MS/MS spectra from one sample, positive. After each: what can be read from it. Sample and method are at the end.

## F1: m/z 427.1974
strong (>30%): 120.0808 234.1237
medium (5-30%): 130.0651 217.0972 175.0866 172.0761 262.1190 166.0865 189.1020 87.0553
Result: [M+H]+ of C22H26N4O5; probably Asn-Phe-Phe, NC(=O)CC(N)C(=O)NC(Cc1ccccc1)C(=O)NC(Cc1ccccc1)C(=O)O or a near isomer. Class: Polypeptides. Confidence 0.74. It comes off at 3.1 min.
Structure candidates for C22H26N4O5 [M+H]+, most likely first: Asn-Phe-Phe, NC(=O)CC(N)C(=O)NC(Cc1ccccc1)C(=O)NC(Cc1ccccc1)C(=O)O (74%); not listed (26%)
Peak formulas, by exact mass: 87.0553 = C3H7N2O+; 120.0808 = C8H10N+; 130.0651 = C9H8N+; 166.0865 = C9H12NO2+; 172.0761 = C11H10NO+; 175.0866 = C10H11N2O+; 189.1020 = C11H13N2O+; 217.0972 = C12H13N2O2+; 234.1237 = C12H16N3O2+ (C10H11NO3 lost); 262.1190 = C13H16N3O3+ (C9H11NO2 lost)

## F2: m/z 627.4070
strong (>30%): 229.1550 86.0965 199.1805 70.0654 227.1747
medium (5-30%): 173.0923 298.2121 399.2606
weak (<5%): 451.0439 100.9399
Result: Tentative composition C30H55N6O8+. Confidence 0.56. It comes off at 3.1 min.
Peak formulas, by exact mass: 70.0654 = C4H8N+; 86.0965 = C5H12N+; 173.0923 = C7H13N2O3+; 199.1805 = C11H23N2O+; 227.1747 = C12H23N2O2+; 229.1550 = C11H21N2O3+; 298.2121 = C15H28N3O3+; 399.2606 = C19H35N4O5+

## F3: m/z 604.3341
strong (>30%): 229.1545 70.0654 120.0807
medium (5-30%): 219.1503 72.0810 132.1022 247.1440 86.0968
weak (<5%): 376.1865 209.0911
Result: Ion C30H46N5O8+, likely [M+H]+ of C30H45N5O8; structure open. Confidence 0.90. It comes off at 3.2 min.
Peak formulas, by exact mass: 70.0654 = C4H8N+; 72.0810 = C4H10N+; 86.0968 = C5H12N+; 120.0807 = C8H10N+; 132.1022 = C6H14NO2+; 229.1545 = C11H21N2O3+; 247.1440 = C14H19N2O2+; 376.1865 = C19H26N3O5+

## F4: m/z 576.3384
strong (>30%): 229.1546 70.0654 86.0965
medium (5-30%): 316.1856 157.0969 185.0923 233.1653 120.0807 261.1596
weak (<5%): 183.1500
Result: [M+H]+ of C29H45N5O7; a weak lead is CCC(C)C(NC(=O)C(CO)NC(=O)C1CCCN1C(=O)C(CC(C)C)NC(=O)C(N)Cc1ccccc1)C(=O)O or something close to it. Confidence 0.52. It comes off at 3.3 min.
Peak formulas, by exact mass: 70.0654 = C4H8N+; 86.0965 = C5H12N+; 120.0807 = C8H10N+; 157.0969 = C7H13N2O2+; 183.1500 = C10H19N2O+; 185.0923 = C8H13N2O3+; 229.1546 = C11H21N2O3+; 233.1653 = C14H21N2O+; 261.1596 = C15H21N2O2+; 316.1856 = C14H26N3O5+

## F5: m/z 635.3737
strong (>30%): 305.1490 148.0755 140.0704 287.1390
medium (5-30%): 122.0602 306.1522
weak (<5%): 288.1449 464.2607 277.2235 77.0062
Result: [M+Na]+ of C29H52N6O8; a weak lead is CCC(C)C(NC(=O)C(N)C(C)O)C(=O)NC(CC(C)C)C(=O)NC(C)C(=O)N1CCCC1C(=O)NC(C(=O)O)C(C)C or something close to it. This ion alone may not settle the call. Confidence 0.51. It comes off at 3.4 min.
Peak formulas, by exact mass: 122.0602 = C7H8NO+; 140.0704 = C7H10NO2+; 148.0755 = C9H10NO+; 287.1390 = C16H19N2O3+

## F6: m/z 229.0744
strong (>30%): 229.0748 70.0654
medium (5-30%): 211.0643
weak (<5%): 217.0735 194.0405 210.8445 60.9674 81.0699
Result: Mass differences fit H2O to 211.0643. By mass alone: 81.0699 C6H9+, 70.0654 C4H8N+. Often a marker: 70.0654 (proline immonium); isomers are possible. Tentative formulas, best first: C8H13N4O2S+ (59% of fragment height). It comes off at 3.4 min.

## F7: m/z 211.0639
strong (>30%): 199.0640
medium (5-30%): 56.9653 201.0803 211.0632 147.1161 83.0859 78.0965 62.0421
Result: Probably not a sample metabolite as such: calcium adduct ion, CaC9H15O3+. Confidence 0.88. It comes off at 3.5 min.

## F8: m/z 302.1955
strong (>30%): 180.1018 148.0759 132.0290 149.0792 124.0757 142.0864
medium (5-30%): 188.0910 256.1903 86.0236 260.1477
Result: Tentative composition C15H28NO5+. The call may need more than this one scan. Confidence 0.58. It comes off at 3.5 min.
Peak formulas, by exact mass: 188.0910 = C8H14NO4+ (C7H14O lost); 256.1903 = C14H26NO3+ (CH2O2 lost)

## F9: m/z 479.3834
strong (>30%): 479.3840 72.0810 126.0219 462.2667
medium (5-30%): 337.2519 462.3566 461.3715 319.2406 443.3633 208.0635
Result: [M+H]+ of C28H50N2O4; probably Putrescine-CA, CC(CCC(=O)NCCCCN)C1CCC2C3C(O)CC4CC(O)CCC4(C)C3CC(O)C12C or a near isomer. Class: Steroids and steroid derivatives. Confidence 0.82. It comes off at 3.6 min.
Structure candidates for C28H50N2O4 [M+H]+, most likely first: Putrescine-CA, CC(CCC(=O)NCCCCN)C1CCC2C3C(O)CC4CC(O)CCC4(C)C3CC(O)C12C (15%); CC(CCC(=O)NCCCCN)C1CCC2C3C(O)C(O)C4CC(O)CCC4(C)C3CCC12C (in silico) (7%); not listed (78%)
Peak formulas, by exact mass: 72.0810 = C4H10N+; 443.3633 = C28H47N2O2+ (2 H2O lost); 462.3566 = C28H48NO4+ (NH3 lost); 479.3840 = C28H51N2O4+ precursor

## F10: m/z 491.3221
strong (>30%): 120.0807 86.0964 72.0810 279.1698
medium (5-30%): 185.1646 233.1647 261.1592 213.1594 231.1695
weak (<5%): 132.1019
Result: [M+H]+ of C26H42N4O5; a weak lead is CC(C)CC(N)C(=O)NC(CC(C)C)C(=O)NC(C(=O)NC(Cc1ccccc1)C(=O)O)C(C)C or something close to it. Class: Polypeptides. Confidence 0.53. It comes off at 3.8 min.
Peak formulas, by exact mass: 72.0810 = C4H10N+; 86.0964 = C5H12N+; 120.0807 = C8H10N+; 185.1646 = C10H21N2O+; 213.1594 = C11H21N2O2+; 231.1695 = C11H23N2O3+; 233.1647 = C14H21N2O+; 261.1592 = C15H21N2O2+; 279.1698 = C15H23N2O3+

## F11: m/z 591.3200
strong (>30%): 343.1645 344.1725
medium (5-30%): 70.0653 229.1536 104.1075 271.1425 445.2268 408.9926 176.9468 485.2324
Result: By mass alone: 104.1075 C5H14NO+, 70.0653 C4H8N+. It comes off at 3.8 min.

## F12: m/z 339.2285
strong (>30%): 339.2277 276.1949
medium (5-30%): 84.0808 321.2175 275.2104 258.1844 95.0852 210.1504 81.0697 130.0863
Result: Tentative composition C18H31N2O4+. Confidence 0.64. It comes off at 3.8 min.
Structure candidates for C18H30N2O4 [M+H]+, most likely first: NC(CCCCn1cccc1CCCCCCCC(=O)O)C(=O)O (in silico) (16%); not listed (84%)
Peak formulas, by exact mass: 81.0697 = C6H9+; 84.0808 = C5H10N+; 95.0852 = C7H11+; 130.0863 = C6H12NO2+; 258.1844 = C17H24NO+ (CH7NO3 lost); 276.1949 = C17H26NO2+ (CH5NO2 lost); 321.2175 = C18H29N2O3+ (H2O lost); 339.2277 = C18H31N2O4+ precursor

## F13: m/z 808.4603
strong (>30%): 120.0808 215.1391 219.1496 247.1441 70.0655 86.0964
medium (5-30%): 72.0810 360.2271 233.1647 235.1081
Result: Tentative composition C42H62N7O9+. Confidence 0.59. It comes off at 4.0 min.
Peak formulas, by exact mass: 70.0655 = C4H8N+; 72.0810 = C4H10N+; 86.0964 = C5H12N+; 120.0808 = C8H10N+; 215.1391 = C10H19N2O3+; 219.1496 = C13H19N2O+; 233.1647 = C14H21N2O+; 235.1081 = C12H15N2O3+; 247.1441 = C14H19N2O2+; 360.2271 = C20H30N3O3+

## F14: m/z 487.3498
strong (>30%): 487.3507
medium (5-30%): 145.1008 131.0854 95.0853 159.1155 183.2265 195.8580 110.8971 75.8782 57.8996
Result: The ion is C27H48N2NaO4+. This ion alone may not settle the call. It comes off at 4.0 min.

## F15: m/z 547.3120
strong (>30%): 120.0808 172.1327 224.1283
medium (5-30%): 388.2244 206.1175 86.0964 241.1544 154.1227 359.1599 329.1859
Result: Ion C28H43N4O7+, likely [M+H]+ of C28H42N4O7; structure open. Confidence 0.76. It comes off at 4.0 min.
Peak formulas, by exact mass: 86.0964 = C5H12N+; 120.0808 = C8H10N+; 154.1227 = C9H16NO+; 172.1327 = C9H18NO2+; 206.1175 = C12H16NO2+; 224.1283 = C12H18NO3+; 241.1544 = C12H21N2O3+; 329.1859 = C19H25N2O3+; 359.1599 = C19H23N2O5+ (C9H20N2O2 lost)

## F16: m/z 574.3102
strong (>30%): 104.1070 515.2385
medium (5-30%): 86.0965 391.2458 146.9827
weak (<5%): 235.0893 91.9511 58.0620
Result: A weak lead: LPC 18:2;O2, C26H50NO9P, [M+Na]+. Confidence 0.80. It comes off at 4.5 min.
Peak formulas, by exact mass: 86.0965 = C5H12N+; 104.1070 = C5H14NO+; 146.9827 = C2H5NaO4P+; 391.2458 = C21H36NaO5+ (C5H14NO4P lost); 515.2385 = C23H41NaO9P+ (C3H9N lost)

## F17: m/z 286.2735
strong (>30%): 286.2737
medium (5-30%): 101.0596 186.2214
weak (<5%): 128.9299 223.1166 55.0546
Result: Ion C17H36NO2+, likely [M]+ of C17H36NO2; structure open. Confidence 0.82. It comes off at 4.7 min.
Structure candidates, most likely first: CCCCCCCCCC[N+](C)(C)CCCCC(=O)O as [M]+ (in silico) (14%); 5-(dodecylamino)pentanoic acid, CCCCCCCCCCCCNCCCCC(=O)O as [M+H]+ (3%); not listed (83%)
Peak formulas, by exact mass: 55.0546 = C4H7+; 101.0596 = C5H9O2+ (C12H27N lost); 186.2214 = C12H28N+ (C5H8O2 lost); 286.2737 = C17H36NO2+ precursor

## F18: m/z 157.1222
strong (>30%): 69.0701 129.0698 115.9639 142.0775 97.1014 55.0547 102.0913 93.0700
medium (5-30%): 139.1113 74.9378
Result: Ion C9H17O2+, likely [M+H]+ of C9H16O2; structure open. Confidence 0.78. It comes off at 4.7 min.
Structure candidates for C9H16O2 [M+H]+, most likely first: Delta-nonalactone, CCCCC1CCCC(=O)O1 (8%); Allyl hexanoate, C=CCOC(=O)CCCCC (4%); not listed (88%)
Peak formulas, by exact mass: 55.0547 = C4H7+ (C5H10O2 lost); 69.0701 = C5H9+ (C4H8O2 lost); 93.0700 = C7H9+ (C2H8O2 lost); 97.1014 = C7H13+ (C2H4O2 lost); 139.1113 = C9H15O+ (H2O lost)

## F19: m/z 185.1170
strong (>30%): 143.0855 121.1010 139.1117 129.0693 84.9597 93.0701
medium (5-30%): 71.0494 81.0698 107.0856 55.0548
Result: The ion is C10H17O3+. Confidence 1.00. It comes off at 5.5 min.
Structure candidates, most likely first: Sebacic acid, O=C(O)CCCCCCCCC(=O)O as [M+H-H2O]+ (28%); oxacycloundecane-2,4-dione, O=C1CCCCCCCOC(=O)C1 as [M+H]+ (9%); oxacycloundecane-2,3-dione, O=C1CCCCCCCCOC1=O as [M+H]+ (3%); not listed (60%)
Peak formulas, by exact mass: 55.0548 = C4H7+ (C6H10O3 lost); 71.0494 = C4H7O+ (C6H10O2 lost); 81.0698 = C6H9+ (C4H8O3 lost); 93.0701 = C7H9+ (C3H8O3 lost); 107.0856 = C8H11+ (C2H6O3 lost); 121.1010 = C9H13+ (CH2O2 + H2O lost); 139.1117 = C9H15O+ (CH2O2 lost)

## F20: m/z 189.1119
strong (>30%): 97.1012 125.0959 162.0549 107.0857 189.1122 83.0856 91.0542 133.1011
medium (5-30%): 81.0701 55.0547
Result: Ion C9H17O4+, likely [M+H]+ of C9H16O4; structure open. Confidence 0.83. It comes off at 5.6 min.
Peak formulas, by exact mass: 55.0547 = C4H7+ (C5H10O4 lost); 81.0701 = C6H9+ (C3H8O4 lost); 83.0856 = C6H11+ (C3H6O4 lost); 91.0542 = C7H7+ (C2H10O4 lost); 97.1012 = C7H13+ (C2H4O4 lost); 107.0857 = C8H11+ (CH6O4 lost); 125.0959 = C8H13O+ (CH2O2 + H2O lost); 189.1122 = C9H17O4+ precursor

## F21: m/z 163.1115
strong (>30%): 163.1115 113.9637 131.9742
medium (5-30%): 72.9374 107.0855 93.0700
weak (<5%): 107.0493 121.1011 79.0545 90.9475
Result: Tentative composition C11H15O+. It comes off at 5.7 min.

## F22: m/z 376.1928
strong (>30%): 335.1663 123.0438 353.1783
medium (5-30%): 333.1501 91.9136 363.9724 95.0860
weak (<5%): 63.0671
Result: By mass alone: 123.0438 C7H7O2+, 95.0860 C7H11+. It comes off at 6.6 min.

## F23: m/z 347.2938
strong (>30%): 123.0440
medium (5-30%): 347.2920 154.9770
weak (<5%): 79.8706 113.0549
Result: Tentative composition C23H39O2+. Confidence 0.86. It comes off at 7.1 min.
Structure candidates for C23H38O2 [M+H]+, most likely first: hexadecyl benzoate, CCCCCCCCCCCCCCCCOC(=O)c1ccccc1 (22%); 4-[(Z)-heptadec-10-enyl]benzene-1,2-diol, CCCCCCC=CCCCCCCCCCc1ccc(O)c(O)c1 (7%); not listed (71%)
Peak formulas, by exact mass: 123.0440 = C7H7O2+; 347.2920 = C23H39O2+ precursor

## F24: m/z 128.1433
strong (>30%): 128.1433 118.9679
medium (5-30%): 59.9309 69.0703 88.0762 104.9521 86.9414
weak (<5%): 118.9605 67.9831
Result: The ion is C8H18N+. It comes off at 9.0 min.

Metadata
Organism: Mus musculus
Mass spectrometer: Q Exactive
Preparation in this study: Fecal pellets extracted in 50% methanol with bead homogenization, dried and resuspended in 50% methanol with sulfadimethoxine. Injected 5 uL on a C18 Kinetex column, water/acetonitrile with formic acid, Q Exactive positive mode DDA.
Setting: chronic disruption of rhythms
Strain: C57BL/6N
Treatment: vehicle (borate-buffered saline)
Material: feces
Method: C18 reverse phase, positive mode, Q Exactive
Social defeat: SHC
Time: day 62
Latitude and longitude as deposited: 40.10 N, 107.25 W
Study: ONR Primary - Stool
Repository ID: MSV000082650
